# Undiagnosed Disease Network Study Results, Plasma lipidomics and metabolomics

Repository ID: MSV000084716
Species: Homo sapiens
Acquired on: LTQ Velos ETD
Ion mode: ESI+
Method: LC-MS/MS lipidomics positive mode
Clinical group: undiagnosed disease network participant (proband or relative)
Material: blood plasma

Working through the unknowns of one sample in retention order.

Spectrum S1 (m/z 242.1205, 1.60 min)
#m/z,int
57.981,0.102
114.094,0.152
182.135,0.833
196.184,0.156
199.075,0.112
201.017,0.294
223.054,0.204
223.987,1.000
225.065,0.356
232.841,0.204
Best ion formula, uncertain: C12H20NO2S+. This scan alone may not settle the call. Some main peaks are unassigned, so the spectrum may be mixed.

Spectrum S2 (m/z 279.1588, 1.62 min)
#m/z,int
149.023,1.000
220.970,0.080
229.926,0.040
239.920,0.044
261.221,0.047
Ion C16H23O4+, likely [M+H]+ of C16H22O4; structure open. Likely class: Benzene and substituted derivatives. This scan alone may not settle the call.
Peak formulas, by exact mass: 149.023 C8H5O3+
Ranked candidates for C16H22O4 [M+H]+: Diisobutyl phthalate, CC(C)COC(=O)c1ccccc1C(=O)OCC(C)C 0.21; Octyl hydrogen phthalate, CCCCCCCCOC(=O)c1ccccc1C(=O)O 0.05; Dibutyl phthalate, CCCCOC(=O)c1ccccc1C(=O)OCCCC 0.04; something else 0.70

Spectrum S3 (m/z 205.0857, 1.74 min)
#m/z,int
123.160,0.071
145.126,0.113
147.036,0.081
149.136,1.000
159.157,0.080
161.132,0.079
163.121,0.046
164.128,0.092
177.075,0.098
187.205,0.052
Reads as inorganic or metal-containing ion. This scan alone may not settle the call.

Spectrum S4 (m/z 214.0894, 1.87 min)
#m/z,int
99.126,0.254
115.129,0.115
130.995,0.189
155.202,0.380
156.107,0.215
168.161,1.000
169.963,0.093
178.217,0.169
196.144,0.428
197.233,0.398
Best ion formula, uncertain: C10H16NO2S+. This scan alone may not settle the call. Some main peaks are unassigned, so the spectrum may be mixed.

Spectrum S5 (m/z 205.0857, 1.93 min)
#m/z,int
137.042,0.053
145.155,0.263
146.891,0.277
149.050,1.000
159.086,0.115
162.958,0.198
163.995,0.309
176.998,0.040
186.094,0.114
Best ion formula, uncertain: C12H13O3+. This scan alone may not settle the call. Some main peaks are unassigned, so the spectrum may be mixed.

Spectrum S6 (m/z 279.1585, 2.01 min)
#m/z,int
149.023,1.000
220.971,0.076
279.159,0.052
Ion C16H23O4+, likely [M+H]+ of C16H22O4; structure open.
Peak formulas, by exact mass: 279.159 C16H23O4+ (precursor); 149.023 C8H5O3+
Ranked candidates for C16H22O4 [M+H]+: Dibutyl phthalate, CCCCOC(=O)c1ccccc1C(=O)OCCCC 0.30; Diisobutyl phthalate, CC(C)COC(=O)c1ccccc1C(=O)OCC(C)C 0.08; MEHP, CCCCC(CC)COC(=O)c1ccccc1C(=O)O 0.05; Octyl hydrogen phthalate, CCCCCCCCOC(=O)c1ccccc1C(=O)O 0.05; something else 0.52

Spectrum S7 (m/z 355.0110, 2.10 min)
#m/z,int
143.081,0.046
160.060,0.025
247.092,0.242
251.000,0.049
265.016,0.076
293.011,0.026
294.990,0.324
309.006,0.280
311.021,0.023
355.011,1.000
Neutral losses: CH2O2 to 309.006, C2H4O2 to 294.990. Fragments with one fitting formula: 143.081 C6H11N2O2+.

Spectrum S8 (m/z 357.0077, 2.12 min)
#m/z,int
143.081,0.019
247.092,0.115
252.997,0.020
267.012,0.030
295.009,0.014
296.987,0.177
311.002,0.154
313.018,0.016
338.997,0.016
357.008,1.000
Neutral losses: CH2O2 to 311.002, C2H4O2 to 296.987. Fragments with one fitting formula: 143.081 C6H11N2O2+.

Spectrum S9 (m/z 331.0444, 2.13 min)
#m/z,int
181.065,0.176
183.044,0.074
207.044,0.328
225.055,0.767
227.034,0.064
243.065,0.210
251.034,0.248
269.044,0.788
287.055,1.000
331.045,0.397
Neutral losses: CO2 to 287.055. Tentative formulas, best first: C16H11O8+ (91% of fragment height). Under C16H11O8+: peaks explained: 287.055 C15H11O6+, 269.044 C15H9O5+, 243.065 C14H11O4+, 227.034 C13H7O4+, 225.055 C14H9O3+, 183.044 C12H7O2+, 181.065 C13H9O+.

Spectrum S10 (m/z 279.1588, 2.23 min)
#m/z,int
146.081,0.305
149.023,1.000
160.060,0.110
Ion C16H23O4+, likely [M+H]+ of C16H22O4; structure open.
Peak formulas, by exact mass: 149.023 C8H5O3+
Ranked candidates for C16H22O4 [M+H]+: Dibutyl phthalate, CCCCOC(=O)c1ccccc1C(=O)OCCCC 0.26; Diisobutyl phthalate, CC(C)COC(=O)c1ccccc1C(=O)OCC(C)C 0.07; MEHP, CCCCC(CC)COC(=O)c1ccccc1C(=O)O 0.06; Octyl hydrogen phthalate, CCCCCCCCOC(=O)c1ccccc1C(=O)O 0.05; something else 0.56

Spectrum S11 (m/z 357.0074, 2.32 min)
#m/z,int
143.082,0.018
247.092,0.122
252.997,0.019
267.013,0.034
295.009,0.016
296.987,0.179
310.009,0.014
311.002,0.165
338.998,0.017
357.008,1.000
Neutral losses: CH2O2 to 311.002, C2H4O2 to 296.987. Fragments with one fitting formula: 143.082 C6H11N2O2+.

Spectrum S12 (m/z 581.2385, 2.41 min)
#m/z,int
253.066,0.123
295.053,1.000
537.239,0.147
Best ion formula, uncertain: C33H33N4O6+. This scan alone may not settle the call.

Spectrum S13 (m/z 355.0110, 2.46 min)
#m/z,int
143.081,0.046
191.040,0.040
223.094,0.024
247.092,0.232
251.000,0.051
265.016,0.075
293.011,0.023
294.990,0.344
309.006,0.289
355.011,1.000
Neutral losses: CH2O2 to 309.006, C2H4O2 to 294.990. Fragments with one fitting formula: 143.081 C6H11N2O2+.

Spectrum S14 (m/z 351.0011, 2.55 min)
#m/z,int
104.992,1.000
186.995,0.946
Reads as salt cluster ion (C8H12O8Na5+).

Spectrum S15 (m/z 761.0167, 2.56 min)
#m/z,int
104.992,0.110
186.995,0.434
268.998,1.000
Reads as salt cluster ion (C18H27O18Na10+).

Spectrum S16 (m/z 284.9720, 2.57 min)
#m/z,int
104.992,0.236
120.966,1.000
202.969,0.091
Reads as inorganic or metal-containing ion.

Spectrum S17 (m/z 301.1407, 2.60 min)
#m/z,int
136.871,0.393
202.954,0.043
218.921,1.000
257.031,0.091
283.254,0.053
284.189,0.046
Best ion formula, uncertain: C16H22NaO4+. This scan alone may not settle the call. Some main peaks are unassigned, so the spectrum may be mixed.

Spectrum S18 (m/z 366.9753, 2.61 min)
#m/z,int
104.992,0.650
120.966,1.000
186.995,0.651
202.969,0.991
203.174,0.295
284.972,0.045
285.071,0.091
Reads as salt cluster ion (C8H12O8Na4K+).

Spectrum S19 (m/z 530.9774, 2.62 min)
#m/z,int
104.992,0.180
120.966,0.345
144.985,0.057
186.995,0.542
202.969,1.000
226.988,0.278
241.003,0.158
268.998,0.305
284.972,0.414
Reads as inorganic or metal-containing ion.

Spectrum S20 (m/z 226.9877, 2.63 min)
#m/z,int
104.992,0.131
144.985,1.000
Reads as salt cluster ion (C4H7O5Na4+). This scan alone may not settle the call.

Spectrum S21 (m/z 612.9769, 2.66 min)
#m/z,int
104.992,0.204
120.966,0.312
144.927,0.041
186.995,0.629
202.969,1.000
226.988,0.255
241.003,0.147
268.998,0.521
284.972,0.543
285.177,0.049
Reads as inorganic or metal-containing ion.

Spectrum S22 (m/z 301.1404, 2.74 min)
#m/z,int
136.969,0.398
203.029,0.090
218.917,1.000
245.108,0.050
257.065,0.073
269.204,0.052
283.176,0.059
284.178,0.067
Best ion formula, uncertain: C16H22NaO4+. This scan alone may not settle the call.

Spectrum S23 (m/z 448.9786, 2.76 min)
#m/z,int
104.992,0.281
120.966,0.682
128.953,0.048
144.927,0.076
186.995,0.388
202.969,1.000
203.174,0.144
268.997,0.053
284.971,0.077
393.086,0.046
Reads as inorganic or metal-containing ion.

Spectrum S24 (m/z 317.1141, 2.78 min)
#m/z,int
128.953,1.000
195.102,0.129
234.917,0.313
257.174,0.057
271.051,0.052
Best ion formula, uncertain: C16H22KO4+. Another ion of the same compound would help confirm this.

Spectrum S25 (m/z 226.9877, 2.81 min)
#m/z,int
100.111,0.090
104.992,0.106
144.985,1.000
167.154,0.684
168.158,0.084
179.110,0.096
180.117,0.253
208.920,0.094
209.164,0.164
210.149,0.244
Reads as salt cluster ion (C4H7O5Na4+). This scan alone may not settle the call.

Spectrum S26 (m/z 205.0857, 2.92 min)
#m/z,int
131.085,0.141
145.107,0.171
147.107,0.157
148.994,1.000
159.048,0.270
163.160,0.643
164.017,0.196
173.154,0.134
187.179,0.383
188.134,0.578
Best ion formula, uncertain: C12H13O3+. This scan alone may not settle the call. Some main peaks are unassigned, so the spectrum may be mixed.

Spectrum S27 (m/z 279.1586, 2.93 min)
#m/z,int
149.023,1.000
Tentatively Dibutyl phthalate, CCCCOC(=O)c1ccccc1C(=O)OCCCC or a related isomer (C16H22O4, [M+H]+).
Peak formulas, by exact mass: 149.023 C8H5O3+
Ranked candidates for C16H22O4 [M+H]+: Dibutyl phthalate, CCCCOC(=O)c1ccccc1C(=O)OCCCC 0.51; Diisobutyl phthalate, CC(C)COC(=O)c1ccccc1C(=O)OCC(C)C 0.07; MEHP, CCCCC(CC)COC(=O)c1ccccc1C(=O)O 0.05; something else 0.37

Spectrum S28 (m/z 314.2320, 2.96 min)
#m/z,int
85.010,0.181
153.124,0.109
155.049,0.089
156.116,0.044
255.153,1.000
Best ion formula, uncertain: C17H32NO4+. This scan alone may not settle the call. Some main peaks are unassigned, so the spectrum may be mixed.

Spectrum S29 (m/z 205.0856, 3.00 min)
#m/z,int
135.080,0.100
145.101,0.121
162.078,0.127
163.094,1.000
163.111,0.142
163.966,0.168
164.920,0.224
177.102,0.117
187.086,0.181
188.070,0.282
Best ion formula, uncertain: C12H13O3+. This scan alone may not settle the call.

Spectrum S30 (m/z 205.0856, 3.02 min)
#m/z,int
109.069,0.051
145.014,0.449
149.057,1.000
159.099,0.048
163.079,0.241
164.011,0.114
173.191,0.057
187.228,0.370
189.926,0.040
Best ion formula, uncertain: C12H13O3+. This scan alone may not settle the call. Some main peaks are unassigned, so the spectrum may be mixed.

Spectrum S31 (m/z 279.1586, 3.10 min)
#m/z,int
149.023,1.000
Ion C16H23O4+, likely [M+H]+ of C16H22O4; structure open. Likely class: Benzene and substituted derivatives.
Peak formulas, by exact mass: 149.023 C8H5O3+
Ranked candidates for C16H22O4 [M+H]+: Dibutyl phthalate, CCCCOC(=O)c1ccccc1C(=O)OCCCC 0.29; Diisobutyl phthalate, CC(C)COC(=O)c1ccccc1C(=O)OCC(C)C 0.06; Octyl hydrogen phthalate, CCCCCCCCOC(=O)c1ccccc1C(=O)O 0.05; something else 0.60

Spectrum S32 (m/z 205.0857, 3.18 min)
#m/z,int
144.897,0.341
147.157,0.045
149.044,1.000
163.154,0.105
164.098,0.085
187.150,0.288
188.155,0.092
Best ion formula, uncertain: C12H13O3+. This scan alone may not settle the call. Some main peaks are unassigned, so the spectrum may be mixed.

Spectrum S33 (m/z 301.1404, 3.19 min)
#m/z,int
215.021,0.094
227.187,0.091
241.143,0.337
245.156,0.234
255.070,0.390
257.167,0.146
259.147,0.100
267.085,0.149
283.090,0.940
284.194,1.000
Composition C16H22NaO4+; not identified further. Another ion of the same compound would help confirm this.

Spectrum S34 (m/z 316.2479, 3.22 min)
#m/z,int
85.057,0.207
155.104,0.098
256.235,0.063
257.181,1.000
Best ion formula, uncertain: C17H34NO4+. This scan alone may not settle the call. Some main peaks are unassigned, so the spectrum may be mixed.
